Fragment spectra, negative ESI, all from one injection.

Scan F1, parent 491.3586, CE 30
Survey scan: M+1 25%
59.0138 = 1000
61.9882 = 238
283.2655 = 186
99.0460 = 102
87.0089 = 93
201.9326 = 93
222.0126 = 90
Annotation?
No confident match or formula. Eluted at 297 s.

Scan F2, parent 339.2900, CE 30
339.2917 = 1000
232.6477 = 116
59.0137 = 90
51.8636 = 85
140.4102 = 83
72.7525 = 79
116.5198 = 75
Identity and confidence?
Ion formula probably C21H39O3-. This scan alone may not settle the call. The spectrum may be mixed. Eluted at 297 s.

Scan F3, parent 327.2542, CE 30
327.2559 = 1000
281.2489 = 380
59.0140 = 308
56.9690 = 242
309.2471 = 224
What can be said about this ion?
Ion formula probably C19H35O4-. The spectrum may be mixed. Eluted at 298 s.
Peaks:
- 327.2559 precursor
- 281.2489 C18H33O2- (loss of CH2O2)
- 59.0140 C2H3O2-

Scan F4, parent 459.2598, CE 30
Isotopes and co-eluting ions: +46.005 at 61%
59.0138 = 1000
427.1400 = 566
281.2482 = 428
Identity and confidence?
Ion formula probably C23H39O9-. This scan alone may not settle the call. Eluted at 298 s.
Peaks:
- 281.2482 C18H33O2- (loss of C5H6O7)
- 59.0138 C2H3O2-

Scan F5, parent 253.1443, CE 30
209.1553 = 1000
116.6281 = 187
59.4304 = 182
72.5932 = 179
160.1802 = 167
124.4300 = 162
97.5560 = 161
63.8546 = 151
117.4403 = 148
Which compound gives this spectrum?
Composition C14H21O4-; not identified further. This scan alone may not settle the call. The spectrum may be mixed. Eluted at 298 s.

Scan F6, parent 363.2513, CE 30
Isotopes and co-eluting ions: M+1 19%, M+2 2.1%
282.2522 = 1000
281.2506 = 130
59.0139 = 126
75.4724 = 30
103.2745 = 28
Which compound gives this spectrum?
Composition C20H36NaO4-; not identified further. Another ion of the same compound would help confirm this. Eluted at 298 s.

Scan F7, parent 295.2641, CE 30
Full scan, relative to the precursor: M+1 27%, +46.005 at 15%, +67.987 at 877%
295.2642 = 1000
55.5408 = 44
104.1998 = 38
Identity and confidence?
Ion formula probably C19H35O2-. This scan alone may not settle the call. Eluted at 298 s.

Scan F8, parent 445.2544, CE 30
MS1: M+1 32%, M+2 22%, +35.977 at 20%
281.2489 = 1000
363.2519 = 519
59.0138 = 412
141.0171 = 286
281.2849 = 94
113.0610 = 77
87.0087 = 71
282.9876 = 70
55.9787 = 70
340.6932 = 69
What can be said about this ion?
Unassigned. Eluted at 298 s.

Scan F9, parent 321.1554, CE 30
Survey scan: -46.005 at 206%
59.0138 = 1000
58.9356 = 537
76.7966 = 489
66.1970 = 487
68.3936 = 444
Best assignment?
Ion formula probably C14H25O8-. This scan alone may not settle the call. Much of the strong signal is not assigned to this ion. Eluted at 299 s.

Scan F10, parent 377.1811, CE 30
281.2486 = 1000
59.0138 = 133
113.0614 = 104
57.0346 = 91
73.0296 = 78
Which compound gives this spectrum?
Ion formula probably C17H29O9-. This scan alone may not settle the call. Much of the strong signal is not assigned to this ion. The spectrum may be mixed. Eluted at 299 s.

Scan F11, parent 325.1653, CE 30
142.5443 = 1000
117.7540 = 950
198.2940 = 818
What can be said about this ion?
Ion formula probably C17H25O6-. This scan alone may not settle the call. Eluted at 299 s.

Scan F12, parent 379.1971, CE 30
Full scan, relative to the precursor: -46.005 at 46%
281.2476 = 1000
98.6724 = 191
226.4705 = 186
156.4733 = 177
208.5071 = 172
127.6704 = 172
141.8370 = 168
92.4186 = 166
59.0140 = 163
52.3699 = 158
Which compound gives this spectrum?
Ion formula probably C17H31O9-. This scan alone may not settle the call. Much of the strong signal is not assigned to this ion. Eluted at 299 s.

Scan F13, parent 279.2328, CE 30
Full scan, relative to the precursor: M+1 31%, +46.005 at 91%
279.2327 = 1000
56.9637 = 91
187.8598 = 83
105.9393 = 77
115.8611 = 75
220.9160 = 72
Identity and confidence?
Ion formula probably C18H31O2-. This scan alone may not settle the call. Eluted at 300 s.

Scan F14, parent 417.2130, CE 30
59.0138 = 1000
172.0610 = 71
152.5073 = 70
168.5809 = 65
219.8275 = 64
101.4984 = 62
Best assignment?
Composition C20H33O9-; not identified further. This scan alone may not settle the call. The spectrum may be mixed. Eluted at 300 s.
Peaks:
- 59.0138 C2H3O2-

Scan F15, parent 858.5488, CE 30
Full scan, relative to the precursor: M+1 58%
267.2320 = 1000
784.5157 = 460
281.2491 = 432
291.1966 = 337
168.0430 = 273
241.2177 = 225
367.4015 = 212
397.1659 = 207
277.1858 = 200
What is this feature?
C45H81NO12P-; most likely C43H78NO10P as [M+CH3COO]-. No structure assigned. Class: Glycerophospholipids. Eluted at 300 s.
Peaks:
- 397.1659 C23H25O6-
- 291.1966 C18H27O3-
- 281.2491 C18H33O2-
- 267.2320 C17H31O2-
- 241.2177 C15H29O2-
- 168.0430 C4H11NO4P-

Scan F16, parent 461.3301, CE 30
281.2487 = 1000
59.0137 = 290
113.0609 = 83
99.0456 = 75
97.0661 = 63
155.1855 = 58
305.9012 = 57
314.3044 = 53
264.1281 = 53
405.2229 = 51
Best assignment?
Ranked ion formulas (unconfirmed): C25H49O5S- 0.26. The spectrum may be mixed. Eluted at 300 s.

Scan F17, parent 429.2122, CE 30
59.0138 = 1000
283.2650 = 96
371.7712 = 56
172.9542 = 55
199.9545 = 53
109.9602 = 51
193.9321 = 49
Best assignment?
Ion formula probably C21H33O9-. This scan alone may not settle the call. The spectrum may be mixed. Eluted at 300 s.
Peaks:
- 59.0138 C2H3O2-

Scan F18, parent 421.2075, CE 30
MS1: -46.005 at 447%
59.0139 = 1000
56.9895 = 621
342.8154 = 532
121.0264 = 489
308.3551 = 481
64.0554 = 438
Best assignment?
Ion formula probably C19H33O10-. This scan alone may not settle the call. Much of the strong signal is not assigned to this ion. Eluted at 301 s.

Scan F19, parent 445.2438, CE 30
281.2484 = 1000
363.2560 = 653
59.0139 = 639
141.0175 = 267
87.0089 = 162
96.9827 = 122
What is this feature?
Ion formula probably C22H37O9-. Another ion of the same compound would help confirm this. The spectrum may be mixed. Eluted at 301 s.
Peaks:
- 281.2484 C18H33O2- (loss of C4H4O7)
- 87.0089 C3H3O3-
- 59.0139 C2H3O2-

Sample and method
Organism: Caenorhabditis elegans
Acquired on: Thermo Orbitrap ID-X Tribrid
Preparation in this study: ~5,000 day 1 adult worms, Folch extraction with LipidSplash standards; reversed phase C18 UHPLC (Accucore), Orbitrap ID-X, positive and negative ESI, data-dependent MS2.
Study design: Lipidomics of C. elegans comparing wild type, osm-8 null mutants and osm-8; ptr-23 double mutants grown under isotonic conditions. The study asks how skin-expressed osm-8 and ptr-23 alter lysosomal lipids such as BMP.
Sample: medium: NGM plates with OP50, 51 mM NaCl; time: day 1 adult; method: negative mode lipidomics, C18; genotype: osm-8(dr170) ptr-23(dr180) double mutant; material: whole worms (day 1 adults)
Project: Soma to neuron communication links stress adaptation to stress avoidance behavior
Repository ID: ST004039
